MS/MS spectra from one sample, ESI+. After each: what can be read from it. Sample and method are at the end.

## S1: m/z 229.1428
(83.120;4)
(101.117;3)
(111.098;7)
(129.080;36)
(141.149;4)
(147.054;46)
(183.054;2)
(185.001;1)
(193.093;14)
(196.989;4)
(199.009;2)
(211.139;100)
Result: Ion formula probably C12H21O4+. A better scan would help confirm this. Much of the strong signal is not assigned to this ion. Retention time: 19.2 min.

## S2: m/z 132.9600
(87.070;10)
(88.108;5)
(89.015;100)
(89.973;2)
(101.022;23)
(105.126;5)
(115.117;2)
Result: Likely inorganic or metal-containing ion. A better scan would help confirm this. Retention time: 19.2 min.

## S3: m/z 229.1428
(71.074;1)
(83.096;5)
(101.071;3)
(111.120;7)
(129.054;38) [C6H9O3+]
(141.106;3)
(147.066;44) [C6H11O4+ (C6H10 lost)]
(183.052;1)
(185.125;1)
(193.110;14)
(197.059;4)
(198.896;2)
(201.144;2)
(211.131;100) [C12H19O3+ (H2O lost)]
Result: Ion formula probably C12H21O4+. A better scan would help confirm this. Retention time: 19.2 min.

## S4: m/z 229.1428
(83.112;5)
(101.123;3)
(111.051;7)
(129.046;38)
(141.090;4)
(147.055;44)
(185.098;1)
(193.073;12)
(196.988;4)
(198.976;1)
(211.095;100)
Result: Composition C12H21O4+; not identified further. A better scan would help confirm this. Much of the strong signal is not assigned to this ion. Retention time: 19.2 min.

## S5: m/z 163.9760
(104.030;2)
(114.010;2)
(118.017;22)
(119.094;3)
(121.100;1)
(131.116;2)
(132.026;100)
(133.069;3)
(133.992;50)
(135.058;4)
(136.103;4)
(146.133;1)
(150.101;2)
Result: Likely inorganic or metal-containing ion. A better scan would help confirm this. Retention time: 19.2 min.

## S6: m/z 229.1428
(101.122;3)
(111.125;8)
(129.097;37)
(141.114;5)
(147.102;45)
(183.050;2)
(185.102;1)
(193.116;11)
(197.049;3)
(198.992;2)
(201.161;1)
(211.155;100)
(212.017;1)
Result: Ion formula probably C12H21O4+. A better scan would help confirm this. Much of the strong signal is not assigned to this ion. Retention time: 19.2 min.

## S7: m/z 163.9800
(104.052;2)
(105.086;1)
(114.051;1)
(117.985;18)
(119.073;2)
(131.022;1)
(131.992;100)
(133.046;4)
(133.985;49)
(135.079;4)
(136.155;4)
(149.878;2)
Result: Probably not a sample metabolite as such: chromium adduct ion, CrC5H6NO2+. A better scan would help confirm this. Retention time: 19.2 min.

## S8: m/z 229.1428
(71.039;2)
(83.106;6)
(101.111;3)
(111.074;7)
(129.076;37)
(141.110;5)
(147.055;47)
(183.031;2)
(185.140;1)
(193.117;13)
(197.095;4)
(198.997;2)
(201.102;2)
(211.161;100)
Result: Composition C12H21O4+; not identified further. A better scan would help confirm this. Much of the strong signal is not assigned to this ion. Retention time: 19.3 min.

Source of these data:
Sample origin: Homo sapiens
MS platform: LTQ Orbitrap Velos (Thermo Scientific)
Run details: material: maternal plasma
Dataset: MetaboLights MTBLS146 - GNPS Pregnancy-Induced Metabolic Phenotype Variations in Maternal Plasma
Tags: Homo sapiens
